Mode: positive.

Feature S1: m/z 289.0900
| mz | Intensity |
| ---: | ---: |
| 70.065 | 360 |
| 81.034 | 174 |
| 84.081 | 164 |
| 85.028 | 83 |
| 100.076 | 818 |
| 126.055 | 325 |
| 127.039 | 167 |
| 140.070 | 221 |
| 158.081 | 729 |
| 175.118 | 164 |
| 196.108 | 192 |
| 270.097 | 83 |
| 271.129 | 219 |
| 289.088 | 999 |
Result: Low-mass fragments fit 158.081 C7H12NO3+, 140.070 C7H10NO2+, 127.039 C6H7O3+, 126.055 C6H8NO2+, 100.076 C5H10NO+, 85.028 C4H5O2+, 84.081 C5H10N+, 81.034 C5H5O+, 70.065 C4H8N+. Tentative formulas, best first: C11H14N4NaO4+ 0.14. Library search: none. It comes off at 20 s.

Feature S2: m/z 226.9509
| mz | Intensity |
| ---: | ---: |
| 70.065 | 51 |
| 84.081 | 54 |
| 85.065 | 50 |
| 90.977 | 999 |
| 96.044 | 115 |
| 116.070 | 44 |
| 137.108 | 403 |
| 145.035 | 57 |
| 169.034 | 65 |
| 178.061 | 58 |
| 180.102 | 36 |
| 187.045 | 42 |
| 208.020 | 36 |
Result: Probably not a sample metabolite as such: salt cluster ion, C3HO4F3Na3+. It comes off at 15 s.

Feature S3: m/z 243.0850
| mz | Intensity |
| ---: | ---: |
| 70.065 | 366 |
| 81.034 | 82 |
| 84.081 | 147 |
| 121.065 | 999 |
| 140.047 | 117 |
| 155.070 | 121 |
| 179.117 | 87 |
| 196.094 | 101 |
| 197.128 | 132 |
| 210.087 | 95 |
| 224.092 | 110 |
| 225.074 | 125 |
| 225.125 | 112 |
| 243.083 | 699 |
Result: Precursor loses H2O to 225.074. Low-mass fragments fit 155.070 C8H11O3+, 121.065 C8H9O+, 84.081 C5H10N+, 81.034 C5H5O+, 70.065 C4H8N+. Formula: undetermined. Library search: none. It comes off at 28 s.

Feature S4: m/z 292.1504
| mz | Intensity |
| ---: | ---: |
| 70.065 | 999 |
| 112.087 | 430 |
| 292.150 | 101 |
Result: Precursor loses C6H12O6 to 112.087. Low-mass fragments fit 112.087 C5H10N3+, 70.065 C4H8N+. Formula: undetermined. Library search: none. It comes off at 19 s.

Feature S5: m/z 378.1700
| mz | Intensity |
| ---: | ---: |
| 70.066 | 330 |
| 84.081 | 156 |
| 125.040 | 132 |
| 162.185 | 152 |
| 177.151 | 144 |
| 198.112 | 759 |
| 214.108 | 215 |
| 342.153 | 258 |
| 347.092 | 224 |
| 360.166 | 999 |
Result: Low-mass fragments fit 84.081 C5H10N+, 70.066 C4H8N+. Formula: undetermined. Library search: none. It comes off at 20 s.

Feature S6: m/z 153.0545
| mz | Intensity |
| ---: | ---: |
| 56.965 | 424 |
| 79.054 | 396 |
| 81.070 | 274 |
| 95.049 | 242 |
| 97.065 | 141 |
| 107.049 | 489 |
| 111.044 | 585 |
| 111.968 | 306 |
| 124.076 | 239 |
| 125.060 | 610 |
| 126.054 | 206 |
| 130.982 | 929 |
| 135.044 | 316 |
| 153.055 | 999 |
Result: Precursor loses CO to 125.060, C2H2O to 111.044, CH2O2 to 107.049, C2H2O3 to 79.054. Low-mass fragments fit 125.060 C7H9O2+, 111.044 C6H7O2+, 107.049 C7H7O+, 97.065 C6H9O+, 95.049 C6H7O+, 81.070 C6H9+, 79.054 C6H7+. Formula: undetermined. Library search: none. It comes off at 29 s.

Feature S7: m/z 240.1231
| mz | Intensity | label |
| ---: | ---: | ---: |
| 67.054 | 68 | C5H7+ |
| 70.065 | 74 | C4H8N+ |
| 84.081 | 121 | C5H10N+ |
| 85.065 | 271 | C5H9O+ |
| 101.060 | 92 | C5H9O2+ |
| 109.076 | 119 |  |
| 110.060 | 446 | C6H8NO+ |
| 140.034 | 359 | C6H6NO3+ |
| 150.055 | 91 | C8H8NO2+ |
| 175.123 | 44 |  |
| 194.081 | 224 | C10H12NO3+ |
| 194.117 | 198 | C11H16NO2+ |
| 224.090 | 108 |  |
| 240.123 | 999 | C12H18NO4+ (precursor) |
Result: C12H18NO4+; most likely C12H17NO4 as [M+H]+. No structure assigned. It comes off at 23 s.

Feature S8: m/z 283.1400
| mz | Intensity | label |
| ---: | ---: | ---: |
| 70.065 | 999 | C4H8N+ |
| 84.081 | 172 | C5H10N+ |
| 85.065 | 56 | C5H9O+ |
| 112.087 | 390 | C5H10N3+ |
| 134.097 | 207 | C9H12N+ |
| 135.056 | 50 | C7H7N2O+ |
| 150.078 | 160 | C8H10N2O+• |
| 153.102 | 60 | C8H13N2O+ |
| 161.108 | 60 | C10H13N2+ |
| 162.091 | 159 | C10H12NO+ |
| 176.119 | 51 | C10H14N3+ |
| 178.085 | 63 | C10H12NO2+ |
| 206.081 | 52 | C11H12NO3+ |
| 265.130 | 528 |  |
Result: C12H19N4O4+; most likely C12H18N4O4 as [M+H]+. No structure assigned. Class: Carboxylic acids and derivatives. It comes off at 26 s.
Chance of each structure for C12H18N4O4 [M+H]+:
- N=C(N)NCCCC(C(=O)O)n1c(C=O)ccc1CO (in silico): 0.13
- NC(N)=NCCCC(N=Cc1ccc(CO)o1)C(=O)O: 0.09
- none of these: 0.78

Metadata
Source: Homo sapiens
Acquired on: Q Exactive
Preparation in this study: Stool extracted with ethanol-water (9:1); reverse-phase C18 LC-MS/MS on a Q Exactive, positive electrospray mode, 5 uL injection.
Study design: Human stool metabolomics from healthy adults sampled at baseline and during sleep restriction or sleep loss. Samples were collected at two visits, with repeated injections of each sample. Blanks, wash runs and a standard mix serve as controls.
Treatment: sleep restriction/sleep loss
Time: visit 2
Material: stool
Extract: ethanol-water (9:1)
Method: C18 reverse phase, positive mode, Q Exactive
Project: ONR Primary - Stool
MassIVE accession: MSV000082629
